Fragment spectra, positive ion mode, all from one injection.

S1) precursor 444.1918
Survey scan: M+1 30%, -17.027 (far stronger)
84.045 23
105.034 43 C7H5O+
126.055 22
130.065 39
132.045 24
146.060 47 C9H8NO+
157.076 21
158.060 24
165.070 107 C13H9+ from *C1c2ccccc2-c2ccccc21
166.073 21
178.078 421 C14H10+•
179.086 999 C14H11+ from *CC1c2ccccc2-c2ccccc21
180.089 243
188.071 27
304.862 35
304.884 34
Call: [M+NH4]+ of C26H22N2O4, probably O=C(NC(Cc1c[nH]c2ccccc12)C(=O)O)OCC1c2ccccc2-c2ccccc21. This ion alone may not settle the call. Confidence 0.80. RT = 9.3 min CE 55.

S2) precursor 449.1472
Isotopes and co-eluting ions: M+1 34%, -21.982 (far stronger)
65.032 30
70.066 31
78.008 23
81.071 33
102.092 34
125.071 61 C6H9N2O+
178.078 445 C14H10+•
179.086 999 C14H11+ from *CC1c2ccccc2-c2ccccc21
180.089 109
181.074 31
202.104 211
214.974 23
245.290 27
304.861 57
304.882 93
347.424 27
Call: [M+Na]+ of C26H22N2O4, probably O=C(NC(Cc1c[nH]c2ccccc12)C(=O)O)OCC1c2ccccc2-c2ccccc21. This ion alone may not settle the call. Confidence 0.84. RT = 9.3 min CE 55.

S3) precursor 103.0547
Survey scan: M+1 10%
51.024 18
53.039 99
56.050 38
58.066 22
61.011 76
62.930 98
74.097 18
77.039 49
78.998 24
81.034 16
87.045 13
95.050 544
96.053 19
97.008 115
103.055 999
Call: The ion is C8H7+. This scan alone may not settle the call. RT = 9.3 min CE 55.

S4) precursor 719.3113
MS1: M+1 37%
56.966 43
91.055 34
93.070 59 C7H9+
103.055 39
121.065 499 C8H9O+
175.028 33
178.078 403 C14H10+•
179.086 999 C14H11+
180.089 75
241.054 75
242.057 31
253.054 36
254.057 29
255.033 25
259.064 26
271.064 43
273.044 92
274.047 38
Call: Ion formula probably C46H43N2O6+. Confidence 0.50. RT = 9.3 min CE 55.
Possible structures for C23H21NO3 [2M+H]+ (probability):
0.19 9H-fluoren-9-ylmethyl N-[2-(4-hydroxyphenyl)ethyl]carbamate, O=C(NCCc1ccc(O)cc1)OCC1c2ccccc2-c2ccccc21 (in silico)
0.81 not listed

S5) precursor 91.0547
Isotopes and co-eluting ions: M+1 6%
52.019 14
56.921 9
56.966 10
65.039 171 C5H5+
91.055 999 C7H7+ (precursor)
Call: Ion formula probably C7H7+. Confidence 0.76. RT = 9.3 min CE 55.

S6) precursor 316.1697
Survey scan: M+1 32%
91.055 57 C7H7+
93.070 86 C7H9+
95.050 24
103.055 59 C8H7+
105.070 24
121.065 386 C8H9O+
133.065 130 C9H9O+
134.073 55
165.070 320 C13H9+
178.078 311 C14H10+•
179.086 999 C14H11+
180.089 77
190.078 28
191.086 85 C15H11+
203.086 43 C16H11+
205.101 62 C16H13+
252.093 25
253.101 34
270.103 29
Call: Ion formula probably C22H22NO+. Confidence 0.75. RT = 9.3 min CE 55.

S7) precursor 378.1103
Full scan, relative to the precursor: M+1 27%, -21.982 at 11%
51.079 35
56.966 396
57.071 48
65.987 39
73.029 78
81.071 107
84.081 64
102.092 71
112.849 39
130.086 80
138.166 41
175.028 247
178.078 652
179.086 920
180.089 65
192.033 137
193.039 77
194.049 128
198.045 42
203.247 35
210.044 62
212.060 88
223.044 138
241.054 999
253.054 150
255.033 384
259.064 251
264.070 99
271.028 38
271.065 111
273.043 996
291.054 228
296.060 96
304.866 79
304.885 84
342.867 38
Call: The ion is C20H21KNO4+. This ion alone may not settle the call. RT = 9.3 min CE 55.

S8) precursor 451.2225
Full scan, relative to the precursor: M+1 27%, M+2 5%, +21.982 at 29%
70.066 301 C4H8N+
86.097 74 C5H12N+
116.071 164 C5H10NO2+
178.078 401 C14H10+•
179.086 999 C14H11+
180.089 72
Call: Tentatively CC(C)CC(NC(=O)OCC1c2ccccc2-c2ccccc21)C(=O)N1CCCC1C(=O)O or a related isomer (C26H30N2O5, [M+H]+). Confidence 0.51. RT = 9.4 min CE 55.
Possible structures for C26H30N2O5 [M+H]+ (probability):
0.08 CC(C)CC(NC(=O)OCC1c2ccccc2-c2ccccc21)C(=O)N1CCCC1C(=O)O
0.04 CCC(C)C(NC(=O)OCC1c2ccccc2-c2ccccc21)C(=O)N1CCCC1C(=O)O
0.88 not listed

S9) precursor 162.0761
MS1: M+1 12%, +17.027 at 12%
55.055 247 C4H7+
72.082 999 C4H10N+ valine immonium
95.050 31
98.061 257 C5H8NO+
116.071 171 C5H10NO2+
135.044 20
138.034 25
Call: [M+H]+ of C6H11NO4, probably 2-(carboxyamino)-3-methylbutanoic acid, CC(C)C(NC(=O)O)C(=O)O. Confidence 0.71. RT = 9.4 min CE 55.
Possible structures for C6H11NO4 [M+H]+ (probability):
0.71 2-(carboxyamino)-3-methylbutanoic acid, CC(C)C(NC(=O)O)C(=O)O
0.29 not listed

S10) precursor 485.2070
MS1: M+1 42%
70.066 265 C4H8N+
73.029 60 C3H5O2+
84.081 25
85.065 34
102.092 79 C5H12NO+
103.055 23
116.071 250 C5H10NO2+
120.081 336 C8H10N+
146.060 27
178.078 493 C14H10+•
179.086 999 C14H11+
180.089 77
283.263 73
284.267 25
Call: [M+H]+ of C29H28N2O5; probably O=C(NC(Cc1ccccc1)C(=O)N1CCCC1C(=O)O)OCC1c2ccccc2-c2ccccc21 or a near isomer. Confidence 0.72. RT = 9.4 min CE 55.
Possible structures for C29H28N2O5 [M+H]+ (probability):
0.72 O=C(NC(Cc1ccccc1)C(=O)N1CCCC1C(=O)O)OCC1c2ccccc2-c2ccccc21
0.04 C=CCC(NC(=O)C(Cc1ccccc1)NC(=O)OCC1c2ccccc2-c2ccccc21)C(=O)O
0.24 not listed

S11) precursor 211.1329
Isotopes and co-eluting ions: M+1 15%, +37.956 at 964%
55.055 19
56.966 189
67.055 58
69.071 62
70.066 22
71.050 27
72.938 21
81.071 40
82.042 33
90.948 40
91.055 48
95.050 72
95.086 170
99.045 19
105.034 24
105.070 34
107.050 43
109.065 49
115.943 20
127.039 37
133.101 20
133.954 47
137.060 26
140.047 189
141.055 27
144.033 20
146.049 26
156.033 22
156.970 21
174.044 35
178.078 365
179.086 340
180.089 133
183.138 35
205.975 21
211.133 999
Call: Ion C12H19O3+, likely [M+H]+ of C12H18O3; structure open. RT = 9.4 min CE 55.

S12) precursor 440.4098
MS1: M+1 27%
57.071 185 C4H9+
59.050 21
62.061 233 C2H8NO+
67.055 64 C5H7+
71.086 66 C5H11+
72.082 20
81.071 147 C6H9+
83.086 44 C6H11+
84.081 166 C5H10N+
85.065 245 C5H9O+
85.102 36
95.086 66 C7H11+
97.102 26
102.092 568 C5H12NO+
109.102 21
123.117 47 C9H15+
178.078 126
179.086 235
180.089 68
283.263 999
284.267 69
340.321 138
Call: Ion C27H54NO3+, likely [M+H]+ of C27H53NO3; structure open. Confidence 0.74. RT = 9.4 min CE 55.

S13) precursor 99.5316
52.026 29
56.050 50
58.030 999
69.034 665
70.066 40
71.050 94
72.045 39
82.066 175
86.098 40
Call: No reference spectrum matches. Formula: undetermined. The spectrum may be mixed. RT = 9.4 min CE 55.

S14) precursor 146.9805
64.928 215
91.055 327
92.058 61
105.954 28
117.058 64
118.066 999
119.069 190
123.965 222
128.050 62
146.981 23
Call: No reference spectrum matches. Formula: undetermined. RT = 9.4 min CE 55.

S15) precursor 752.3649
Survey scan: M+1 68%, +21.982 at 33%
70.066 999 C4H8N+
120.081 28
165.070 67 C13H9+
178.078 131 C14H10+•
179.086 370 C14H11+
180.089 31
229.155 26
239.015 21
Call: Ion formula probably C42H50N5O8+. This ion alone may not settle the call. Confidence 0.64. RT = 9.5 min CE 55.

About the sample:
Organism: Bacteroides fragilis
MS platform: Thermo Q-Exactive HF
Preparation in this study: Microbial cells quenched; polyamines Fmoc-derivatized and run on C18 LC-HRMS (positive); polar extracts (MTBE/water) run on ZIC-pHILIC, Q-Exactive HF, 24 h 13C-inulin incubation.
Sample metadata: treatment: 13C-labelled inulin tracer; material: microbial cells; time: 24 h; strain: ATCC 25285; method: Fmoc-derivatization-LC-HRMS
Study: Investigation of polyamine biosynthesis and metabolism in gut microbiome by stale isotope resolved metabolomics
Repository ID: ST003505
